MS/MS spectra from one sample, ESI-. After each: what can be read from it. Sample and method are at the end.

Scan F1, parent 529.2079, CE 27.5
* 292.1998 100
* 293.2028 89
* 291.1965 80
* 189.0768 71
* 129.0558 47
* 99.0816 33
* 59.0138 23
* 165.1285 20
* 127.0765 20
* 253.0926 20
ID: Ion formula probably C28H33O10-.

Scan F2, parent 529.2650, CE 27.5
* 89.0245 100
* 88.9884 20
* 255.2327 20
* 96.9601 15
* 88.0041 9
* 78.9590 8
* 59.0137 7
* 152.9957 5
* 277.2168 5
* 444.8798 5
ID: Small ions: 89.0245 C3H5O3-, 59.0137 C2H3O2-.

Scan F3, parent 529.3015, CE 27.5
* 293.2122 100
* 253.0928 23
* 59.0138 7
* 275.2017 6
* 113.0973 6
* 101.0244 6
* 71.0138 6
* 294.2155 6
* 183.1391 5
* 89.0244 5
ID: A weak lead: MGMG 18:3;O, C27H46O10, [M-H]-. Estimated probability 0.59.
Assigned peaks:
293.2122 = C18H29O3-
275.2017 = C18H27O2-
253.0928 = C9H17O8-
183.1391 = C11H19O2-
113.0973 = C7H13O-
101.0244 = C4H5O3-
89.0244 = C3H5O3-
71.0138 = C3H3O2-
59.0138 = C2H3O2-

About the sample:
Source given for the study: Bletilla striata
Instrument: Q Exactive
Dataset: Reference metabolome of Bletilla striata, several tissues, redundant spectra removed
